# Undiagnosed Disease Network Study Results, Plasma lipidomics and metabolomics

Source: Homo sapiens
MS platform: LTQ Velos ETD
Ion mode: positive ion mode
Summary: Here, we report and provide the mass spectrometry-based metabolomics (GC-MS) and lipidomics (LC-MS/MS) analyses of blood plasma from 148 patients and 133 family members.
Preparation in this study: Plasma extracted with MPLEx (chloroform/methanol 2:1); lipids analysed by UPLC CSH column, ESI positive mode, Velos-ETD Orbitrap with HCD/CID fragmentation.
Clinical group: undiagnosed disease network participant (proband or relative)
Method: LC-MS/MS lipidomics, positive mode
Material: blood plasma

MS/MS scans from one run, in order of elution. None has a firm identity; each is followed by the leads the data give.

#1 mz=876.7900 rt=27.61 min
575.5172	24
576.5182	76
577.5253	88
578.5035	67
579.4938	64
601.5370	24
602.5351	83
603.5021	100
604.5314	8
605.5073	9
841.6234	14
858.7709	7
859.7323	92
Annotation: Best ion formula, uncertain: C55H104NO6+. The selected precursor is its M+2 isotope peak.

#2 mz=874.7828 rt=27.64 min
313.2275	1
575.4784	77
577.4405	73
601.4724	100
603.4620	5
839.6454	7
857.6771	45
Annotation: Ion formula C55H104NO6+; adduct and structure open. A better scan would help confirm this. Much of the strong signal is not assigned to this ion.

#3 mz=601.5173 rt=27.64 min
93.0696	13	C7H9+
95.0853	53	C7H11+
97.1010	17	C7H13+
107.0855	15	C8H11+
109.1011	37	C8H13+
111.1168	8	C8H15+
121.1012	29	C9H13+
123.1169	22	C9H15+
133.1013	9	C10H13+
135.1169	27	C10H15+
137.1326	11	C10H17+
149.1326	15	C11H17+
163.1483	10	C12H19+
247.2421	8	C18H31+
263.2372	22	C18H31O+
265.2527	16	C18H33O+
545.4938	10	C36H65O3+ (loss of C3H4O)
601.5197	100	precursor
Annotation: Ion C39H69O4+, likely [M+H-H2O]+ of C39H70O5; structure open. (p = 0.85)

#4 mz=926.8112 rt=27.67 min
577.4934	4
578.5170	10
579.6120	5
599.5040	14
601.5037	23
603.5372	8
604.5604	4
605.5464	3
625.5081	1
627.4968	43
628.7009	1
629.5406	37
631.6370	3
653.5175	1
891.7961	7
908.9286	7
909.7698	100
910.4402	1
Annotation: Ion formula C59H108NO6+; adduct and structure open. A better scan would help confirm this.

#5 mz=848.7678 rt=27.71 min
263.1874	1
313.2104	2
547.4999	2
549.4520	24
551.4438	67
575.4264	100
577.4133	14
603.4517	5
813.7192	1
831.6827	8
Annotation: Ion formula C53H102NO6+; adduct and structure open. A better scan would help confirm this. Much of the strong signal is not assigned to this ion.

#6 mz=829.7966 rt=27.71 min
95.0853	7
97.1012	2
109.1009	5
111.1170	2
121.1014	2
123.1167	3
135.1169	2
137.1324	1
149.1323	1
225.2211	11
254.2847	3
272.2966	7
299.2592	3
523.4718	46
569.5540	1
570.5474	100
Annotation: By mass alone: 109.1009 C8H13+, 95.0853 C7H11+. No formula scored well. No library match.

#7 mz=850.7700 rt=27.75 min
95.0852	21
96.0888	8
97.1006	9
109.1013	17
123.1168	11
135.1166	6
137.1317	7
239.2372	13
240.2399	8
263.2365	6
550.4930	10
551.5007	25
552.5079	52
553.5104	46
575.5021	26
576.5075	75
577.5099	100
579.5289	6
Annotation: By mass alone: 135.1166 C10H15+, 123.1168 C9H15+, 109.1013 C8H13+, 97.1006 C7H13+, 95.0852 C7H11+. No formula scored well. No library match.

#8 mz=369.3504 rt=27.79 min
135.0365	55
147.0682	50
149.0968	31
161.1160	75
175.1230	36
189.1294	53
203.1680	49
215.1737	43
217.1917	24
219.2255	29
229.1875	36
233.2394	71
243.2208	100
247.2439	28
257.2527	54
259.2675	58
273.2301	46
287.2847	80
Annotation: Best ion formula, uncertain: C27H45+. A better scan would help confirm this. Much of the strong signal is not assigned to this ion.

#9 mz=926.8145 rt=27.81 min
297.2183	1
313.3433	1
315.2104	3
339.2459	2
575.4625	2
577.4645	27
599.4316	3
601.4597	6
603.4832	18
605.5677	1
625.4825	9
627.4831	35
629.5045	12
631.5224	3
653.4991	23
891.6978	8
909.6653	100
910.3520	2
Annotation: Best ion formula, uncertain: C59H108NO6+. Much of the strong signal is not assigned to this ion.

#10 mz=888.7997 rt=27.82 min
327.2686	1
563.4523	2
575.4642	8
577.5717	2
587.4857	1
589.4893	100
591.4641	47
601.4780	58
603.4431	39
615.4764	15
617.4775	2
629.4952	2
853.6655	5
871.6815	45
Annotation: Ion formula C56H106NO6+; adduct and structure open. A better scan would help confirm this. Much of the strong signal is not assigned to this ion.

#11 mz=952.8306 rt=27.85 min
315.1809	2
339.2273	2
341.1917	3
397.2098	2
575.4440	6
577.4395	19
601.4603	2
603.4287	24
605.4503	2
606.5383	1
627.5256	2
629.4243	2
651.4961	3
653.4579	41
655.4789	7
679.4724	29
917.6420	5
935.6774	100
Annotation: Best ion formula, uncertain: C61H110NO6+. A better scan would help confirm this. Much of the strong signal is not assigned to this ion.

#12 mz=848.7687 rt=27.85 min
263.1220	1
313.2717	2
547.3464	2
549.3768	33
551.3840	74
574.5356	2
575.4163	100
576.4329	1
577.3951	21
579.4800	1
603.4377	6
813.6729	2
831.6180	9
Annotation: Best ion formula, uncertain: C53H102NO6+. Much of the strong signal is not assigned to this ion.

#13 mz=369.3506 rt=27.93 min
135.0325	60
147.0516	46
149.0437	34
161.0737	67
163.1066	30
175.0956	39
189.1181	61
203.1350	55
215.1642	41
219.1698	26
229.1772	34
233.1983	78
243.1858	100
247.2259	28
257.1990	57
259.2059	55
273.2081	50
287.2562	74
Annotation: Ion formula C27H45+; adduct and structure open. A better scan would help confirm this. Much of the strong signal is not assigned to this ion.

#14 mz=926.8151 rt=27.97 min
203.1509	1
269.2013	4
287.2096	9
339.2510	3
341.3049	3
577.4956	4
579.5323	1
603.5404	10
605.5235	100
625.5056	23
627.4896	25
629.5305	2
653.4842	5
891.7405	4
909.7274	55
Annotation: Best ion formula, uncertain: C59H108NO6+. Much of the strong signal is not assigned to this ion.

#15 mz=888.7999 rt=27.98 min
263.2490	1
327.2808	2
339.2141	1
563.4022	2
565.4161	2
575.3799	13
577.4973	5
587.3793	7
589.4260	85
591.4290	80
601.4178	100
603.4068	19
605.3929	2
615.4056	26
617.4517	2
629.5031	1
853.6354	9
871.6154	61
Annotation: Best ion formula, uncertain: C56H106NO6+. Much of the strong signal is not assigned to this ion.

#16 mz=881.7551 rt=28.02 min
577.5211	12	C37H69O4+
578.5300	2
579.5566	2
580.5720	3
581.5512	2
599.5250	94	C36H71O6+
600.4726	8
603.5317	8	C37H72NaO4+
604.5862	1
606.5574	1
607.5747	1
625.5334	69
626.5026	6
881.7605	100	precursor
Annotation: Ion C55H102NaO6+, likely [M+Na]+ of C55H102O6; structure open. A better scan would help confirm this. (p = 0.90)

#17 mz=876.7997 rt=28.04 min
577.5081	100	C36H67NO4+•
603.4969	55
859.6995	10
Annotation: Best ion formula, uncertain: C55H106NO6+. (p = 0.89)

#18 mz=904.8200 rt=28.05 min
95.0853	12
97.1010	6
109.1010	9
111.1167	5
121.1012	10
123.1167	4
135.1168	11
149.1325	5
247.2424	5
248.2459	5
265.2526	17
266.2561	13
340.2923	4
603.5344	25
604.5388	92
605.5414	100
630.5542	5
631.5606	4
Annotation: Best ion formula, uncertain: C57H108NO6+. The selected precursor is its M+2 isotope peak.

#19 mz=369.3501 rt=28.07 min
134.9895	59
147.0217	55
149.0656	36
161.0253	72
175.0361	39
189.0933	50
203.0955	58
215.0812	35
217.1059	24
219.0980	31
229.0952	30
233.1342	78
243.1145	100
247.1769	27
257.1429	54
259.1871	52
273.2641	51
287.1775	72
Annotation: Ion formula C27H45+; adduct and structure open. A better scan would help confirm this. Much of the strong signal is not assigned to this ion.

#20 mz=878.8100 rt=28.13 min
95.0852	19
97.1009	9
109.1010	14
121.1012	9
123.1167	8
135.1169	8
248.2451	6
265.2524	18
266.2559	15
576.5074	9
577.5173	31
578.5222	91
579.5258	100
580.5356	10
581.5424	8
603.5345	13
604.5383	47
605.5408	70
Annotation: Best ion formula, uncertain: C55H106NO6+. The selected precursor is its M+2 isotope peak.

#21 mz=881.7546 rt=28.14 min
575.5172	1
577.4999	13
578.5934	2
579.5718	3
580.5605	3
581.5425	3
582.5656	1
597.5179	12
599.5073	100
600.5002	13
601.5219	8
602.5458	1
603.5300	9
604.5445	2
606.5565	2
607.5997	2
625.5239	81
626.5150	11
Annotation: Ion formula C55H102NaO6+; adduct and structure open. A better scan would help confirm this.

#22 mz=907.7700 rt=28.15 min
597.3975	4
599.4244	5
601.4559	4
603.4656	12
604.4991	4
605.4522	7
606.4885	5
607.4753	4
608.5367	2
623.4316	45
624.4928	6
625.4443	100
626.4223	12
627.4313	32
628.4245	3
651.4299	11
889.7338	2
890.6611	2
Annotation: Ion formula C57H104NaO6+; adduct and structure open. A better scan would help confirm this.

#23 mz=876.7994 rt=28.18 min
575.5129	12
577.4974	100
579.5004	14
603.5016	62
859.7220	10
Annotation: Best ion formula, uncertain: C55H106NO6+. Much of the strong signal is not assigned to this ion.

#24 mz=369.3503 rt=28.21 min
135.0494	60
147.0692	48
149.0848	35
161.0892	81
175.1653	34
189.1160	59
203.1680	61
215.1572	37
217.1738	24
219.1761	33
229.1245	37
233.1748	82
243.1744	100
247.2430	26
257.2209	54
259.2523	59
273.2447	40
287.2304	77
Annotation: Ion formula C27H45+; adduct and structure open. A better scan would help confirm this. Much of the strong signal is not assigned to this ion.

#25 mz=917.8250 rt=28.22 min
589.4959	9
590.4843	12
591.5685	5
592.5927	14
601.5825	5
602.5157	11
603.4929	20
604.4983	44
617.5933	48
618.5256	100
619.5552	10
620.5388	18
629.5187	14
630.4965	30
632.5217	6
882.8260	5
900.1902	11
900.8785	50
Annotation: Best ion formula, uncertain: C57H109N2O6+. Another ion of the same compound would help confirm this.
